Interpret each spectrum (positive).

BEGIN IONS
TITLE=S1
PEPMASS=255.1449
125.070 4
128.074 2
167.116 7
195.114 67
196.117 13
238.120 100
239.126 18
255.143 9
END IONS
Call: Tentative composition C11H19N4O3+. A better scan would help confirm this. Retention time: 1.8 min.

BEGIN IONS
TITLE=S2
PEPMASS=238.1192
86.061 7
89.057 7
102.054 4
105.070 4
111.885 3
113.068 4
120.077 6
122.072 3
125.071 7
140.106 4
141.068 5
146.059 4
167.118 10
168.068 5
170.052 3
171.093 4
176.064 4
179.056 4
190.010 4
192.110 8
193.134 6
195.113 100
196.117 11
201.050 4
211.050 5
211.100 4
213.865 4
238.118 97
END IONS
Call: Precursor loses HNCO to 195.113. Low-mass fragments fit 167.118 C9H15N2O+, 125.071 C6H9N2O+. Tentative formulas, best first: C11H16N3O3+ (score 0.29, explains 41%). Retention time: 1.9 min.

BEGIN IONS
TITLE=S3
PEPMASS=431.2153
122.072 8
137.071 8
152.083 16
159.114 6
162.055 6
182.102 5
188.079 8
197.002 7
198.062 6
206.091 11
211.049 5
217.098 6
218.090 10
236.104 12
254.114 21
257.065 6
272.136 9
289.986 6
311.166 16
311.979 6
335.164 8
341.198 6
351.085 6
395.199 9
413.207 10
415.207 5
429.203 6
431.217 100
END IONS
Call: Low-mass fragments fit 137.071 C7H9N2O+, 122.072 C6H8N3+. Retention time: 1.9 min.

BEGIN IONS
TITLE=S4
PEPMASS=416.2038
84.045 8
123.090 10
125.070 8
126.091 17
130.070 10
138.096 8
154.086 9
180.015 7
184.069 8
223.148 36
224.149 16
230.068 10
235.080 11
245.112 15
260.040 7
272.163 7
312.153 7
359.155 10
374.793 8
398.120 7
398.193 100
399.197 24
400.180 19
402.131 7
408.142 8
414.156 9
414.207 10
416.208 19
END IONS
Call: Precursor loses H2O to 398.193. Low-mass fragments fit 154.086 C8H12NO2+, 126.091 C7H12NO+. Tentative formulas, best first: C18H30N3O8+ (score 0.10, explains 40%). Retention time: 1.9 min.

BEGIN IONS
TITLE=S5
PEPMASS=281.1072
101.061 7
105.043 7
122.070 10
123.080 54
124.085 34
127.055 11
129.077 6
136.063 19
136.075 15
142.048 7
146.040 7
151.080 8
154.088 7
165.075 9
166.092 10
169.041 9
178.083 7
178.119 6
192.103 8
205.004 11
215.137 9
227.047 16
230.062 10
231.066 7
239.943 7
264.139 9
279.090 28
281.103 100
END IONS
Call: Low-mass fragments fit 136.075 C8H10NO+. Often a marker: 136.075 (tyrosine immonium); isomers are possible. Retention time: 2.0 min.

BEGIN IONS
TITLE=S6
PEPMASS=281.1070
85.027 8
86.097 7 C5H12N+
97.064 9 C6H9O+
102.034 8 C7H4N+
110.071 38 C5H8N3+
122.070 10 C6H8N3+
123.080 79 C8H11O+
124.089 38
127.153 9
136.067 9
155.080 9
165.082 10
166.018 8
178.030 8 C7H6N4S+•
178.067 10
184.077 9 C7H12N4S+•
221.142 11
237.086 8
251.092 15
252.103 17
253.105 13
254.037 8
258.104 11
260.076 9
263.080 10
279.093 24
279.135 11
281.106 100 C12H17N4O2S+ (precursor)
END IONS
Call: Tentative composition C12H17N4O2S+. A better scan would help confirm this. Estimated probability 0.73. Retention time: 2.0 min.
Candidates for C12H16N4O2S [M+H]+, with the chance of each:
  Cc1ncc(Cn2c(C)c(CCO)sc2=O)c(N)n1 (0.24)
  none of these (0.76)

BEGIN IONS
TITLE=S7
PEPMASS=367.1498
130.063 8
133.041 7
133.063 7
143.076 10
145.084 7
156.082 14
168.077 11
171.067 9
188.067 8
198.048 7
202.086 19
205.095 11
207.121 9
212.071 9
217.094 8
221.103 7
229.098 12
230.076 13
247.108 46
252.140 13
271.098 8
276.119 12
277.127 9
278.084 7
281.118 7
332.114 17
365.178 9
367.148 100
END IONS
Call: Tentative composition C17H23N2O7+. A better scan would help confirm this. Retention time: 2.0 min.

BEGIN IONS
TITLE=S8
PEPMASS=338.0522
84.082 13
99.046 6
113.071 6 C5H9N2O+
123.080 6
129.967 7
130.086 54
131.048 10
133.066 6
137.077 6
138.010 10
155.038 33 C5H7N4S+
158.063 6
170.080 6
189.028 100
190.031 11
191.022 19
192.133 7
195.078 6
211.095 13
240.923 6
241.115 7
248.088 6
259.080 59
260.085 7
319.151 7
320.129 6
336.149 9
338.056 13 C8H16N7O2S3+ (precursor)
END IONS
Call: [M+H]+ of C8H15N7O2S3, probably famotidine, NC(N)=Nc1nc(CSCCC(N)=NS(N)(=O)=O)cs1. Estimated probability 0.85. Retention time: 2.0 min.
Candidates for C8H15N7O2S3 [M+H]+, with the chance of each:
  famotidine, NC(N)=Nc1nc(CSCCC(N)=NS(N)(=O)=O)cs1 (0.85)
  none of these (0.15)

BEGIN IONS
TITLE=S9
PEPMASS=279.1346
84.079 16
105.074 9
110.072 13
116.072 49
117.073 13
119.049 11 C8H7O+
120.080 22 C8H10N+
122.074 9
123.080 100 C8H11O+
124.088 29
136.076 68 C8H10NO+
137.081 31
142.057 14
142.117 12
157.055 10
161.053 8
165.073 22
179.989 8
181.081 11
204.112 17
211.113 14
213.937 11
234.132 12
249.126 10
253.112 10
260.109 11
261.150 10
279.134 94 C14H19N2O4+ (precursor)
END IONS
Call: [M+H]+ of C14H18N2O4; a weak lead is tyrosyl-proline, NC(Cc1ccc(O)cc1)C(=O)N1CCCC1C(=O)O or something close to it. A better scan would help confirm this. Estimated probability 0.54. Retention time: 2.0 min.
Candidates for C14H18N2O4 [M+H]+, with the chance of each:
  tyrosyl-proline, NC(Cc1ccc(O)cc1)C(=O)N1CCCC1C(=O)O (0.27)
  none of these (0.73)

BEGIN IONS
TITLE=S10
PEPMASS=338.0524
84.081 10
113.016 4 C4H5N2S+
130.087 63
131.092 4
138.011 15 C5H4N3S+
147.004 2
155.039 31 C5H7N4S+
156.042 2
157.035 3
165.061 4
167.045 2
189.027 100
190.029 5
191.021 6
194.082 9
205.103 2
259.037 3
259.080 39 C8H15N6S2+ (HNO2S lost)
260.080 9
261.075 3
301.125 3
336.161 2
338.056 13 C8H16N7O2S3+ (precursor)
END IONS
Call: [M+H]+ of C8H15N7O2S3, probably famotidine, NC(N)=Nc1nc(CSCCC(N)=NS(N)(=O)=O)cs1. Class: Azoles. Estimated probability 0.90. Retention time: 2.0 min.
Candidates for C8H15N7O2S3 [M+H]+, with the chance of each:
  famotidine, NC(N)=Nc1nc(CSCCC(N)=NS(N)(=O)=O)cs1 (0.90)
  none of these (0.10)

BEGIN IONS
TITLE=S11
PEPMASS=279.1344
91.057 6
105.037 7
110.071 23
114.052 11
116.071 67 C5H10NO2+
119.051 7
120.053 8
120.082 15 C8H10N+
122.072 15 C8H10O+•
123.079 85
124.087 38
127.039 13 C6H7O3+
132.064 6
132.110 8
136.076 80 C8H10NO+
137.080 16
139.097 7
143.079 7
166.124 5
187.100 5
212.935 6
221.134 7
230.126 6
232.133 10
234.106 6
261.256 5
269.157 6
279.132 100 C14H19N2O4+ (precursor)
END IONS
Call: Tentative composition C14H19N2O4+. Estimated probability 0.74. Retention time: 2.0 min.

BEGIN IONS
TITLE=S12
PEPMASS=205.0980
115.054 4 C9H7+ (C2H6N2O2 lost)
132.083 5
144.083 6
146.060 30 C9H8NO+ (C2H5NO lost)
147.062 2
159.090 6
160.074 3
170.057 3
188.071 100 C11H10NO2+ (NH3 lost)
189.075 15
205.096 3 C11H13N2O2+ (precursor)
END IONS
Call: [M+H]+ of C11H12N2O2; best candidate, uncertain: Tryptophan, NC(Cc1c[nH]c2ccccc12)C(=O)O. A better scan would help confirm this. Estimated probability 0.52. Retention time: 2.0 min.
Candidates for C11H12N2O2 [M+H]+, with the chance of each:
  Tryptophan, NC(Cc1c[nH]c2ccccc12)C(=O)O (0.52)
  none of these (0.48)

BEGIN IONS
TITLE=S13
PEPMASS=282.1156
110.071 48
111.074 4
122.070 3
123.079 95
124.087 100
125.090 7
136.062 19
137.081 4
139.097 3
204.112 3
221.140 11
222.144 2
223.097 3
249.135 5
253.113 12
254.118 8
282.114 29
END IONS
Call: Low-mass fragments fit 124.087 C6H10N3+, 110.071 C5H8N3+. Often a marker: 110.071 (histidine immonium); isomers are possible. Retention time: 2.0 min.

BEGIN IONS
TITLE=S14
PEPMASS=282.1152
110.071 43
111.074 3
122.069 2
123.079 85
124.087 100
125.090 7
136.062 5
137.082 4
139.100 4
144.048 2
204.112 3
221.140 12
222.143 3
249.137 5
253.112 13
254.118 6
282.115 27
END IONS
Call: Low-mass fragments fit 136.062 C5H6N5+. Retention time: 2.1 min.

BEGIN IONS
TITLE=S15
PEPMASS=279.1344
82.053 5
110.071 28
116.070 33 C5H10NO2+
117.068 5
119.049 5 C8H7O+
120.082 5
121.061 3
123.080 100 C8H11O+
124.086 62
125.090 4
136.075 58 C8H10NO+
137.083 14 C8H11NO+•
139.098 6
144.048 8
147.041 4
163.091 4
177.115 3
189.057 5
194.071 3
204.119 5
206.076 4
216.101 4
221.138 8
233.087 3
253.111 10
254.125 4
262.103 5
279.136 29 C14H19N2O4+ (precursor)
END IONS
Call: [M+H]+ of C14H18N2O4; a weak lead is tyrosyl-proline, NC(Cc1ccc(O)cc1)C(=O)N1CCCC1C(=O)O or something close to it. A better scan would help confirm this. Estimated probability 0.69. Retention time: 2.1 min.
Candidates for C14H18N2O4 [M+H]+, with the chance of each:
  tyrosyl-proline, NC(Cc1ccc(O)cc1)C(=O)N1CCCC1C(=O)O (0.35)
  none of these (0.65)

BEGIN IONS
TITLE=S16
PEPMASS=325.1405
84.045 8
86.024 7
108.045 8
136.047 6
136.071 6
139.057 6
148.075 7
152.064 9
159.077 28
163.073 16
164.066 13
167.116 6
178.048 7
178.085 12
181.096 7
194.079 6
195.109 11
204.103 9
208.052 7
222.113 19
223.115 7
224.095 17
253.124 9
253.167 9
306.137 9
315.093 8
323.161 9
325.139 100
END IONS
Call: The ion at 163.073 would be the monomer if this is a proton-bound dimer. Low-mass fragments fit 86.024 C3H4NO2+, 84.045 C4H6NO+. Often a marker: 84.045 (glutamate or glutamine fragment); isomers are possible. Retention time: 2.1 min.

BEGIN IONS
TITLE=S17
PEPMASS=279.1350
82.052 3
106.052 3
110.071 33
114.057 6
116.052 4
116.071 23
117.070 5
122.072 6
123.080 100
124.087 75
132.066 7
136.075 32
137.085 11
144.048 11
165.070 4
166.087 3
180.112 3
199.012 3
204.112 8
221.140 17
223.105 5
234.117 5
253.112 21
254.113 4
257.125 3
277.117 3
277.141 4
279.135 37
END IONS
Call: Tentative composition C14H19N2O4+. A better scan would help confirm this. Retention time: 2.1 min.

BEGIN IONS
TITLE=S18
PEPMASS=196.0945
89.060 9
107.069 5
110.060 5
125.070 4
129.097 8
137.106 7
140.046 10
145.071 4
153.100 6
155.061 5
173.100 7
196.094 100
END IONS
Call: Tentative composition C8H15NNaO3+. Another ion of the same compound would help confirm this. Retention time: 2.1 min.

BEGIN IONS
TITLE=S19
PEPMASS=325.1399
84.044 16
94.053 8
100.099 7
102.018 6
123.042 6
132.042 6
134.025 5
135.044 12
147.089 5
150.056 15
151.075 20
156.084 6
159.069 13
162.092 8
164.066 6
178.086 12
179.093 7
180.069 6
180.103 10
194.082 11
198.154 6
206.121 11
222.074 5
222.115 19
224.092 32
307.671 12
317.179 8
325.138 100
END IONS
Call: Low-mass fragments fit 102.018 C3H4NO3+, 84.044 C4H6NO+. Often a marker: 84.044 (glutamate or glutamine fragment); isomers are possible. Retention time: 2.1 min.

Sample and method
Sample origin: Homo sapiens
Mass spectrometer: maXis impact HD
Extract: 90% ethanol-water
Material: stool (fecal swab)
Method: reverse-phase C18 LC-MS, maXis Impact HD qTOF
Title: American Gut Phase 1 - Metabolomics
